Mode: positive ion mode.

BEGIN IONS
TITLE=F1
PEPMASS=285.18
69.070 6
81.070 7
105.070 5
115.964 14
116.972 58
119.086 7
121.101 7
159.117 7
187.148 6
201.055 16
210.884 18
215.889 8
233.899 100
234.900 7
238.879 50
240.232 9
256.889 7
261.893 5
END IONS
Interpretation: By mass alone: 121.101 C9H13+, 119.086 C9H11+, 105.070 C8H9+, 81.070 C6H9+, 69.070 C5H9+. Formula: undetermined. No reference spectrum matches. Observed at 5.2 min.

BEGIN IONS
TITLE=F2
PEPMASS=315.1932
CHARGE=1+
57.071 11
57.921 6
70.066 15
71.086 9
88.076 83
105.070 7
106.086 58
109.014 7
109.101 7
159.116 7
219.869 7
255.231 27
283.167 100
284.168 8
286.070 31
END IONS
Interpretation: By mass alone: 109.101 C8H13+, 106.086 C4H12NO2+, 105.070 C8H9+, 88.076 C4H10NO+, 71.086 C5H11+. Formula: undetermined. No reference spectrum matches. Observed at 5.2 min.

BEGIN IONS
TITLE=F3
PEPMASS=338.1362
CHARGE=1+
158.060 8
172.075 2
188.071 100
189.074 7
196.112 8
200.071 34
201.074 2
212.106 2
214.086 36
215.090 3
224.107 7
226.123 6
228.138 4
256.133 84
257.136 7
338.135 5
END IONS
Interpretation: Formula: undetermined. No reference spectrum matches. Observed at 5.3 min.

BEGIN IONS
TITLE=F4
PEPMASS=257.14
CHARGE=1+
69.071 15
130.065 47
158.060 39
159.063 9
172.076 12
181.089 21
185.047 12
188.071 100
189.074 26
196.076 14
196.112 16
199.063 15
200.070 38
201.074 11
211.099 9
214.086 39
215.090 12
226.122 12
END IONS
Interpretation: By mass alone: 158.060 C10H8NO+, 130.065 C9H8N+. Often a marker: 130.065 (indole methylene); isomers are possible. Formula: undetermined. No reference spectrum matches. Observed at 5.3 min.

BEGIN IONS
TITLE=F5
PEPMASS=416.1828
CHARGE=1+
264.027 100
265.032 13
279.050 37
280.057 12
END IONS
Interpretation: Formula: undetermined. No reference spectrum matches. Observed at 5.3 min.

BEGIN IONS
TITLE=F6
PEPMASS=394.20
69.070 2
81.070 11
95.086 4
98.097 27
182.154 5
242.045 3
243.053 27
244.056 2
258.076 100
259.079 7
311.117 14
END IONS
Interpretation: By mass alone: 98.097 C6H12N+, 81.070 C6H9+. Formula: undetermined. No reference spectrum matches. Observed at 5.3 min.

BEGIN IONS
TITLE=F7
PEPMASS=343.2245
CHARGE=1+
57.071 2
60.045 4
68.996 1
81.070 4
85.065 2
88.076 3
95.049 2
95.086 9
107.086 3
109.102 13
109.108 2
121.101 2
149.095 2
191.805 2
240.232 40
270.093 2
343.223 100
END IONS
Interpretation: By mass alone: 109.102 C8H13+, 107.086 C8H11+, 95.086 C7H11+, 95.049 C6H7O+, 88.076 C4H10NO+, 81.070 C6H9+, 60.045 C2H6NO+. Formula: undetermined. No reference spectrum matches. Observed at 5.3 min.

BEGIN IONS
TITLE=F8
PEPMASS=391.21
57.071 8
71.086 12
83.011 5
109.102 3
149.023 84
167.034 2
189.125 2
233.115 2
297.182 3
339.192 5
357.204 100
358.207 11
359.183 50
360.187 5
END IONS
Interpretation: Formula: undetermined. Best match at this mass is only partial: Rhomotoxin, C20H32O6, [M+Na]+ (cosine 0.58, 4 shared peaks). Observed at 5.3 min.

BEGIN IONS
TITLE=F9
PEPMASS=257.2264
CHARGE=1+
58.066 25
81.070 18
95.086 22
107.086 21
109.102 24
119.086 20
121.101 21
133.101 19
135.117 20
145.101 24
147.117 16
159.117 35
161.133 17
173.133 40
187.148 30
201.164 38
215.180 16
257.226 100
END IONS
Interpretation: By mass alone: 173.133 C13H17+, 161.133 C12H17+, 159.117 C12H15+, 147.117 C11H15+, 145.101 C11H13+, 135.117 C10H15+, 133.101 C10H13+, 121.101 C9H13+, 119.086 C9H11+, 109.102 C8H13+, 107.086 C8H11+, 95.086 C7H11+, 81.070 C6H9+. Formula: undetermined. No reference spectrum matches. Observed at 5.3 min.

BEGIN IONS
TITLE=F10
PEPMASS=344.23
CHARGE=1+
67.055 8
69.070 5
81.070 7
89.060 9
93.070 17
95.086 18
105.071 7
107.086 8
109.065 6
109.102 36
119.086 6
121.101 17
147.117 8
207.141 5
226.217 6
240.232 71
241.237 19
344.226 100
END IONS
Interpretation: By mass alone: 147.117 C11H15+, 121.101 C9H13+, 119.086 C9H11+, 109.102 C8H13+, 109.065 C7H9O+, 107.086 C8H11+, 105.071 C8H9+, 95.086 C7H11+, 93.070 C7H9+, 89.060 C4H9O2+, 81.070 C6H9+, 69.070 C5H9+. Formula: undetermined. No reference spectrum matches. Observed at 5.3 min.

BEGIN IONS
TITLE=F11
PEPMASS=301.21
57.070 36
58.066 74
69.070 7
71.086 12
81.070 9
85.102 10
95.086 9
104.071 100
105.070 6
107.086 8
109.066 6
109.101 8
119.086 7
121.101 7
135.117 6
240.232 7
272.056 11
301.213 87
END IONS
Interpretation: By mass alone: 121.101 C9H13+, 104.071 C4H10NO2+, 95.086 C7H11+, 85.102 C6H13+, 81.070 C6H9+, 71.086 C5H11+, 69.070 C5H9+. Formula: undetermined. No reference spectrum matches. Observed at 5.4 min.

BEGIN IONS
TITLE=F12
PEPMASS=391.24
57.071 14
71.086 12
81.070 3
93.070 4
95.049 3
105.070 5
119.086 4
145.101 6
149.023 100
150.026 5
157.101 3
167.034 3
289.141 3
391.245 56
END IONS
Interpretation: By mass alone: 149.023 C8H5O3+, 71.086 C5H11+. Often a marker: 149.023 (phthalate); isomers are possible. Formula: undetermined. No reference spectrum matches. Observed at 5.4 min.

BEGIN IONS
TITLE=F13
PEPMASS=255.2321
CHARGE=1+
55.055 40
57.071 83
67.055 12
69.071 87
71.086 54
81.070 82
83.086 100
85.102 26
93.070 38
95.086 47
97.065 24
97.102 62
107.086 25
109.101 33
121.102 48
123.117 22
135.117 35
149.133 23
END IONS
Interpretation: By mass alone: 123.117 C9H15+, 109.101 C8H13+, 97.102 C7H13+, 97.065 C6H9O+, 95.086 C7H11+, 85.102 C6H13+, 83.086 C6H11+, 81.070 C6H9+. Formula: undetermined. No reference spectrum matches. Observed at 5.4 min.

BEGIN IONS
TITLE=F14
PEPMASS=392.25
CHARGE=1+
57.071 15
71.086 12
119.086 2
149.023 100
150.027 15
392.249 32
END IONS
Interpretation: Tentative composition C21H36NaO5+. What was isolated is the M+1 isotope of that ion. Observed at 5.4 min.

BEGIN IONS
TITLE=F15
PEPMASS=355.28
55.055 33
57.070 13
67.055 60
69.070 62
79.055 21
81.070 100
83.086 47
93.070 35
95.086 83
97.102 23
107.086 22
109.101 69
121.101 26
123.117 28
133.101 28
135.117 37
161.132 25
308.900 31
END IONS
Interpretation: By mass alone: 135.117 C10H15+, 133.101 C10H13+, 123.117 C9H15+, 121.101 C9H13+, 109.101 C8H13+, 107.086 C8H11+, 97.102 C7H13+, 95.086 C7H11+, 93.070 C7H9+, 83.086 C6H11+, 81.070 C6H9+, 79.055 C6H7+, 69.070 C5H9+, 67.055 C5H7+, 55.055 C4H7+. Formula: undetermined. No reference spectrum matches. Observed at 5.5 min.

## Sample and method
Sample origin: Euphorbiaceae
MS platform: Q-Exactive Plus
Preparation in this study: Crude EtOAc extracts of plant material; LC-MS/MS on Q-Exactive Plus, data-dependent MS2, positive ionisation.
Setting: New Caledonia
Material: plant crude extract
Extract: ethyl acetate
Method: Q-Exactive Plus, ddMS2, positive mode
Study: New Caledonian Euphorbiaceae part2
MassIVE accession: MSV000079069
